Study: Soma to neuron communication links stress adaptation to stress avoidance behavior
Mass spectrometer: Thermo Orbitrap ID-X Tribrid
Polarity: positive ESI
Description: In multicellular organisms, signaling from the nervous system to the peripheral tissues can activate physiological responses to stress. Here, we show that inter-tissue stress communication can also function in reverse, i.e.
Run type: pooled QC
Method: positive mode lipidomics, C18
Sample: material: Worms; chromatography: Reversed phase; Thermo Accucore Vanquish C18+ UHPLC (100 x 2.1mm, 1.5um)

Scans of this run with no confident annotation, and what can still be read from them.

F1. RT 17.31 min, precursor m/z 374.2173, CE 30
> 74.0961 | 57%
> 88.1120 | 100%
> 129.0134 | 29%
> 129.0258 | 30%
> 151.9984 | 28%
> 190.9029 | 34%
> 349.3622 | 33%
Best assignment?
Best ion formula, uncertain: C18H32NO7+. This scan alone may not settle the call. Estimated probability 0.83. The spectrum may be mixed.
Peak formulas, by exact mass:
- m/z 74.0961 C4H12N+
- m/z 88.1120 C5H14N+

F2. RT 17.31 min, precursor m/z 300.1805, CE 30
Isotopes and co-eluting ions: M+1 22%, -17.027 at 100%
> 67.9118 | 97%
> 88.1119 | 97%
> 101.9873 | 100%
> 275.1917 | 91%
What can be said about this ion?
Best ion formula, uncertain: C15H26NO5+. This ion alone may not settle the call. Some main peaks are unassigned, so the spectrum may be mixed.

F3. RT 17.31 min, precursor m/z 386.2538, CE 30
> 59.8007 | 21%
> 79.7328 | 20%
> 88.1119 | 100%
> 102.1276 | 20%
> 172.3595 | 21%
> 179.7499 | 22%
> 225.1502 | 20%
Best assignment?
Best ion formula, uncertain: C20H36NO6+. This scan alone may not settle the call. Estimated probability 0.77. The spectrum may be mixed.
Peak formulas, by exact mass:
- m/z 88.1119 C5H14N+
- m/z 102.1276 C6H16N+

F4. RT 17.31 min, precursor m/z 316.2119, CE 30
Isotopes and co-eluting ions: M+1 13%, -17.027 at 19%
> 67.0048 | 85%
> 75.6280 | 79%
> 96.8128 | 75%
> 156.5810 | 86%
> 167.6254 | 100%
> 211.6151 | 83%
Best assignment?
Best ion formula, uncertain: C16H30NO5+. This scan alone may not settle the call. Some main peaks are unassigned, so the spectrum may be mixed.

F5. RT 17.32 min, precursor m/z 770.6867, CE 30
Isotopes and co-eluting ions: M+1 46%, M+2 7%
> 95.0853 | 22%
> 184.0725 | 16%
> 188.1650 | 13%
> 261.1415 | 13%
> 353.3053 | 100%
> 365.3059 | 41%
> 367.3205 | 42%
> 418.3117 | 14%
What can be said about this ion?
Best ion formula, uncertain: C46H92NO7+. This scan alone may not settle the call. Estimated probability 0.73.
Peak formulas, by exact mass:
- m/z 95.0853 C7H11+
- m/z 184.0725 C9H12O4+•
- m/z 188.1650 C10H22NO2+
- m/z 353.3053 C22H41O3+
- m/z 367.3205 C23H43O3+

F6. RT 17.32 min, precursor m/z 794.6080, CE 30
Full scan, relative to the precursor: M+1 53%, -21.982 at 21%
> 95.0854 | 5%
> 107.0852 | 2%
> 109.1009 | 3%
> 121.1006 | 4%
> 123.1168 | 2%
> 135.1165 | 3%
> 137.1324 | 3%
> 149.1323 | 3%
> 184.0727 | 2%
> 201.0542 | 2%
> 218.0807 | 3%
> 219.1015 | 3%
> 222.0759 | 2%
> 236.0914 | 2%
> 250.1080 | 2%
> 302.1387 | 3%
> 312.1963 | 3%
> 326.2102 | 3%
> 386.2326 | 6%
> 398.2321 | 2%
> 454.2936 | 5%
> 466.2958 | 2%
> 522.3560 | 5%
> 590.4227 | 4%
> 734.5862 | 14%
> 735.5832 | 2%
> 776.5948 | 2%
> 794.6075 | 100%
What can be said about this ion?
Mass differences fit H2O to 776.5948, C2H4O2 to 734.5862. Small ions: 149.1323 C11H17+, 137.1324 C10H17+, 135.1165 C10H15+, 123.1168 C9H15+, 121.1006 C9H13+, 109.1009 C8H13+, 107.0852 C8H11+, 95.0854 C7H11+.

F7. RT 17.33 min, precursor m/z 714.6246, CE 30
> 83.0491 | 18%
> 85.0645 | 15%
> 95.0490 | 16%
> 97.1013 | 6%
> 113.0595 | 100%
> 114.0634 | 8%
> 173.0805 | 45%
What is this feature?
Ion C42H84NO7+, likely [M+NH4]+ of C42H80O7; structure open. Estimated probability 0.74. The spectrum may be mixed.
Peak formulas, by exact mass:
- m/z 83.0491 C5H7O+
- m/z 85.0645 C5H9O+
- m/z 95.0490 C6H7O+
- m/z 97.1013 C7H13+
- m/z 113.0595 C6H9O2+
- m/z 173.0805 C8H13O4+

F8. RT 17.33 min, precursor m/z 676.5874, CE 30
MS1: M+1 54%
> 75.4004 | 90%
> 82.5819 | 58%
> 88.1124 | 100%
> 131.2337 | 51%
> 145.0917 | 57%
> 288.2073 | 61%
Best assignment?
Best ion formula, uncertain: C42H78NO5+. This scan alone may not settle the call. Some main peaks are unassigned, so the spectrum may be mixed.

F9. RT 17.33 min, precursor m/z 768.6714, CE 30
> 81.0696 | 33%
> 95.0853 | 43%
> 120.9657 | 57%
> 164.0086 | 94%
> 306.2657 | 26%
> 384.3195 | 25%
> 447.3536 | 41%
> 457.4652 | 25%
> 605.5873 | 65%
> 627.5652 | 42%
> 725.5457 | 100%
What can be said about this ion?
Small ions: 95.0853 C7H11+, 81.0696 C6H9+. The spectrum may be mixed.

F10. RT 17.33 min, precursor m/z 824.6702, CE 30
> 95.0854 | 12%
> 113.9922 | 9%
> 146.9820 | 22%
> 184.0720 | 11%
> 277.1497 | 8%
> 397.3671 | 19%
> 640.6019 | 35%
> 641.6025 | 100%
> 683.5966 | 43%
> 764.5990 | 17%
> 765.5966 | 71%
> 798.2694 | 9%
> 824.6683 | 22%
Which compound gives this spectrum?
Likely the lipid SM 41:1;O2 (C46H93N2O6P, [M+Na]+). What was isolated is the M+1 isotope of that ion. Estimated probability 0.75. The spectrum may be mixed.

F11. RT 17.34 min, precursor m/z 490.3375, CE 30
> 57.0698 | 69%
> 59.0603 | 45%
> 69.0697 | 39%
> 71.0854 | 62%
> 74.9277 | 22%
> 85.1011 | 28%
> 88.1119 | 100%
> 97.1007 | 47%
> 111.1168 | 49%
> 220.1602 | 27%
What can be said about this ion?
Candidate ion formulas, none certain: C25H48NO8+ (score 0.77, explains 76%). If C25H48NO8+: main product ions: 111.1168 C8H15+, 97.1007 C7H13+, 85.1011 C6H13+, 71.0854 C5H11+, 69.0697 C5H9+, 57.0698 C4H9+. The spectrum may be mixed.

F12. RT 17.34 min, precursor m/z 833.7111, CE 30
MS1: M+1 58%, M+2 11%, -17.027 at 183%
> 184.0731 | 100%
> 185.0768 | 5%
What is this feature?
Ion C47H98N2O7P+, likely [M+H]+ of C47H97N2O7P; structure open. Estimated probability 0.89.
Peak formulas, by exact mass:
- m/z 184.0731 C5H15NO4P+

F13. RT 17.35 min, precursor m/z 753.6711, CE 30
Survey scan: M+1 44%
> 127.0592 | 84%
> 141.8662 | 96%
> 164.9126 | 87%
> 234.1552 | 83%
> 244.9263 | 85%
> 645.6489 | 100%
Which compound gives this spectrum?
Best ion formula, uncertain: C45H89N2O6+. This ion alone may not settle the call. Some main peaks are unassigned, so the spectrum may be mixed.

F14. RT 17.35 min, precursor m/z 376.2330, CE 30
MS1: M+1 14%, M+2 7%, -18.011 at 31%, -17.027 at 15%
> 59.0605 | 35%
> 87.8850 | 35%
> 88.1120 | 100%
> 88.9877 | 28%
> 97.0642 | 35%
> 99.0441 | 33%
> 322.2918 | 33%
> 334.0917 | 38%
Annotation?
Best ion formula, uncertain: C18H34NO7+. This scan alone may not settle the call. Estimated probability 0.83.
Peak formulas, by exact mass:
- m/z 88.1120 C5H14N+
- m/z 88.9877 C2HO4+
- m/z 97.0642 C6H9O+
- m/z 99.0441 C5H7O2+

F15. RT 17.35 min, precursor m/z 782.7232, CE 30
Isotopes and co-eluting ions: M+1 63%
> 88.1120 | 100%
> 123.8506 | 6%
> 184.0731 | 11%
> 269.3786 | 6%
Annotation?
Composition C48H96NO6+; not identified further. Estimated probability 0.90.
Peak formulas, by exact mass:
- m/z 88.1120 C5H14N+
- m/z 184.0731 C9H12O4+•

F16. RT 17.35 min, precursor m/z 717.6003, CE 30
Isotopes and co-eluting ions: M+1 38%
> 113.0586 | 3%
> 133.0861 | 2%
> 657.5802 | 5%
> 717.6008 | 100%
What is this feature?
Best ion formula, uncertain: C43H82NaO6+.
Peak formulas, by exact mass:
- m/z 113.0586 C6H9O2+
- m/z 657.5802 C43H77O4+ (loss of H5NaO2)
- m/z 717.6008 precursor

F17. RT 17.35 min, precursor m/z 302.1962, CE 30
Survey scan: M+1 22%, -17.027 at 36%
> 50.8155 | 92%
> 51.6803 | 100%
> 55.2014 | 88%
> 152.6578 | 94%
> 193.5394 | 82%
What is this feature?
Best ion formula, uncertain: C15H28NO5+. This scan alone may not settle the call. Some main peaks are unassigned, so the spectrum may be mixed.

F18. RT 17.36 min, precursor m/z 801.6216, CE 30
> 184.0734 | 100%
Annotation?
Best ion formula, uncertain: C45H87NO8P+. The spectrum may be mixed.

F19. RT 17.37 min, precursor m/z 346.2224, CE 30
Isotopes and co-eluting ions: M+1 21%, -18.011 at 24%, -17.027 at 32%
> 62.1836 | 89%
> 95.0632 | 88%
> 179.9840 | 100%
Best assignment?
Best ion formula, uncertain: C17H32NO6+. This scan alone may not settle the call. Some main peaks are unassigned, so the spectrum may be mixed.
